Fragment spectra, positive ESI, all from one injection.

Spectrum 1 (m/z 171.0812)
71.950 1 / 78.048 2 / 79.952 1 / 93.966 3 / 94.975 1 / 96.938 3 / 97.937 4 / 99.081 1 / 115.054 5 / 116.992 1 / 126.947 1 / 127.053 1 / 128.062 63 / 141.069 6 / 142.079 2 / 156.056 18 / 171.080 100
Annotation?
Low-mass fragments fit 141.069 C11H9+, 115.054 C9H7+.

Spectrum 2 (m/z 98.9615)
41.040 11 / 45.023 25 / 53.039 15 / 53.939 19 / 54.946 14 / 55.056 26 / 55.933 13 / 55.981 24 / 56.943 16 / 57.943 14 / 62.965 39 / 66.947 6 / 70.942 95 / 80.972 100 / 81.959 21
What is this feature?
Reads as inorganic or metal-containing ion. Confidence 0.80.

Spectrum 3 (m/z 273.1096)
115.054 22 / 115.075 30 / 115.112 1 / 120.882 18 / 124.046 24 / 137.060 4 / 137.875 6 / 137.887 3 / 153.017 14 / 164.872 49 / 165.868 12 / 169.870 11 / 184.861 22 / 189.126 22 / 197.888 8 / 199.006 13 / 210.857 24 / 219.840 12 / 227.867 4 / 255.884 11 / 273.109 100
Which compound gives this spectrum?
Low-mass fragments fit 137.060 C8H9O2+, 115.054 C9H7+.

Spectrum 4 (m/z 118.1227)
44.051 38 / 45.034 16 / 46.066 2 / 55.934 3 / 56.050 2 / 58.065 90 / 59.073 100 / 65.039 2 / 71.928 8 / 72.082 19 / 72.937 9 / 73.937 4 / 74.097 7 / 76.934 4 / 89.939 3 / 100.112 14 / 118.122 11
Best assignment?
[M+H]+ of C6H15NO; best candidate, uncertain: N,N-Diethylethanolamine, CCN(CC)CCO. The call may need more than this one scan. Confidence 0.55.
Structure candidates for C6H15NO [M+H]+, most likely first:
  55% N,N-Diethylethanolamine, CCN(CC)CCO
  45% not listed

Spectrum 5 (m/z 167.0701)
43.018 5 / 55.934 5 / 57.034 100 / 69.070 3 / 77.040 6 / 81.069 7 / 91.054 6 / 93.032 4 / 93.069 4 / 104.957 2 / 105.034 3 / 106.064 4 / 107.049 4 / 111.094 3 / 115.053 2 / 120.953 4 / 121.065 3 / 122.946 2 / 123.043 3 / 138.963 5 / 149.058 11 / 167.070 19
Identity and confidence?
Best ion formula, uncertain: C9H11O3+. The call may need more than this one scan. Confidence 0.80.

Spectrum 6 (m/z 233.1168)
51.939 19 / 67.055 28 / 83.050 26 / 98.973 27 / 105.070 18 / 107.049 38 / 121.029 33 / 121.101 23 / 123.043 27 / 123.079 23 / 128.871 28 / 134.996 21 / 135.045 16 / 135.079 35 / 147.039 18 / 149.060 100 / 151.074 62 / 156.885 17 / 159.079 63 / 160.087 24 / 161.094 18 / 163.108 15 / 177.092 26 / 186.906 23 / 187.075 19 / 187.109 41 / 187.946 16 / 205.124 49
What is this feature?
Fragment formulas: 159.079 C11H11O+, 149.060 C9H9O2+. Ion formula C14H17O3+; adduct and structure open.

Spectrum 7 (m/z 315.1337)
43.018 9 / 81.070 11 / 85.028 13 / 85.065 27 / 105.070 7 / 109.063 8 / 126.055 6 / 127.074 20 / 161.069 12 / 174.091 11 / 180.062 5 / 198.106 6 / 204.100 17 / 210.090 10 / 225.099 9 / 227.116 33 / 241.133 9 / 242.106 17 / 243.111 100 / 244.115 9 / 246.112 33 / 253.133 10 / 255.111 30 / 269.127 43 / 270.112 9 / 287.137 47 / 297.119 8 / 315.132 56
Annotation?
Ion C17H19N2O4+, likely [M+H]+ of C17H18N2O4; structure open. Confidence 0.83.

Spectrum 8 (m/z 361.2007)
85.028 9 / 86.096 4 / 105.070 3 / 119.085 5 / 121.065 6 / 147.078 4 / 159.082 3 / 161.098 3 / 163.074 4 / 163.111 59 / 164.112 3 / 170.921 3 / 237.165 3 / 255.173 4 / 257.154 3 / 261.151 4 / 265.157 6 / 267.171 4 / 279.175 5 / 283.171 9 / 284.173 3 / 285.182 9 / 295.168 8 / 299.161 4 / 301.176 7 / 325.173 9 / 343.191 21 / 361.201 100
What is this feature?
[M+H]+ of C21H28O5; best candidate, uncertain: Cortisone, CC12CCC(=O)C=C1CCC1C2C(=O)CC2(C)C1CCC2(O)C(=O)CO. Confidence 0.68.
Structure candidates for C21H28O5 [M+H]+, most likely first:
  68% Cortisone, CC12CCC(=O)C=C1CCC1C2C(=O)CC2(C)C1CCC2(O)C(=O)CO
  32% not listed

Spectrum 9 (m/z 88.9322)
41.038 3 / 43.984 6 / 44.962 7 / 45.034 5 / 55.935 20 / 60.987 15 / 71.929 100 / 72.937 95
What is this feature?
Reads as inorganic or metal-containing ion. Confidence 0.80.

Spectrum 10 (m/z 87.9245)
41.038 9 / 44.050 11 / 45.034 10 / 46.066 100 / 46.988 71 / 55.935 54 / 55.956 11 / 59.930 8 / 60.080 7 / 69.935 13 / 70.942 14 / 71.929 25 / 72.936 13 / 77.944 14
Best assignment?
Not annotated.

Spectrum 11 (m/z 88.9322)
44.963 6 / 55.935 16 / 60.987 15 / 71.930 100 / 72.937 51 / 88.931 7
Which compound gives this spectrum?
Reads as inorganic or metal-containing ion. Confidence 0.80.

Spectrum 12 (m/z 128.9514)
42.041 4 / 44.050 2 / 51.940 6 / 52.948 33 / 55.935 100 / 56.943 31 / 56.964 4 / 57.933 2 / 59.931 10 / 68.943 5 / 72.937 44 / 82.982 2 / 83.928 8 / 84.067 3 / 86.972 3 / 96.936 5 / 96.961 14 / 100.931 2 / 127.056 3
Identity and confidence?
Reads as inorganic or metal-containing ion. Confidence 0.80.

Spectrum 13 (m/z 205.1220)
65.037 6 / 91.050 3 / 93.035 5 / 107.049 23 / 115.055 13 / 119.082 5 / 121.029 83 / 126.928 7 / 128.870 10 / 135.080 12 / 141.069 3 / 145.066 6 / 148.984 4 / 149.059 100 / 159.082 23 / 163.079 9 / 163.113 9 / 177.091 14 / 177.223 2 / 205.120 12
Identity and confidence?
Ion C13H17O2+, likely [M+H]+ of C13H16O2; structure open. Confidence 0.73.

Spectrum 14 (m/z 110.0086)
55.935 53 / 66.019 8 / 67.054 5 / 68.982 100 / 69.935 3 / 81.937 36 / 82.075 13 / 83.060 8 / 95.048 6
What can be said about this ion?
Reads as inorganic or metal-containing ion. Confidence 0.80.

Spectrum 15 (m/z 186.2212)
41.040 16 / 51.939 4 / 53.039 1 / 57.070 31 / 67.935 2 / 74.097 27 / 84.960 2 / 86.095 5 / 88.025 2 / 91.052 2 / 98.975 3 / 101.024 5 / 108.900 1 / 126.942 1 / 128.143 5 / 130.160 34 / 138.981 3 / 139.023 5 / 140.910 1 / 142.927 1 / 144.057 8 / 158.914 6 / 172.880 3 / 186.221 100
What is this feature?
Best ion formula, uncertain: C12H28N+. The call may need more than this one scan.

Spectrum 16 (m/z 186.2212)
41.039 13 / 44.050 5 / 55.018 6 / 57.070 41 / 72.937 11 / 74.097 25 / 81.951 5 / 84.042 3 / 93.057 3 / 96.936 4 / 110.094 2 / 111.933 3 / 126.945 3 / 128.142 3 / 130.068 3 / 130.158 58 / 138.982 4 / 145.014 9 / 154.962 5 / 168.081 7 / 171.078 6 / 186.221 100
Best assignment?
Best ion formula, uncertain: C12H28N+. The call may need more than this one scan. Confidence 0.84.

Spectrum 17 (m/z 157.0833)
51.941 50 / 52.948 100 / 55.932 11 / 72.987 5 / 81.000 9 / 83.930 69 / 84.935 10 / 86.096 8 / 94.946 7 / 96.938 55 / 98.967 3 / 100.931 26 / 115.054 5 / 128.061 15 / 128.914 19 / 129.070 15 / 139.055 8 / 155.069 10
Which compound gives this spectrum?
Reads as inorganic or metal-containing ion. Confidence 0.80.

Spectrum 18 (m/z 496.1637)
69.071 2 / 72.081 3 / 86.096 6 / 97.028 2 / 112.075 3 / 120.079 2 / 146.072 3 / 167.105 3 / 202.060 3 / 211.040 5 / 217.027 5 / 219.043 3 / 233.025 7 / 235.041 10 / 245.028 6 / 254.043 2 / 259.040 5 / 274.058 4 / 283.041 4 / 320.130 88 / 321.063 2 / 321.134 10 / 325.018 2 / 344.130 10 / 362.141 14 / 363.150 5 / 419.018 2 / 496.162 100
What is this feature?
Precursor loses C6H8O6 to 320.130. Low-mass fragments fit 86.096 C5H12N+.

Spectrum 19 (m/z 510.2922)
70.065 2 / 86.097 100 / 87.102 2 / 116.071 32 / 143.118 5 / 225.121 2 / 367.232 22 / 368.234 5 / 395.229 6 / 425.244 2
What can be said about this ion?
Fragments: 116.071 C5H10NO2+, 86.097 C5H12N+. Ion C24H40N5O7+, likely [M+H]+ of C24H39N5O7; structure open. Confidence 0.83.

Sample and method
Source: Homo sapiens
Acquired on: 6545 Q-TOF LC/MS
Title: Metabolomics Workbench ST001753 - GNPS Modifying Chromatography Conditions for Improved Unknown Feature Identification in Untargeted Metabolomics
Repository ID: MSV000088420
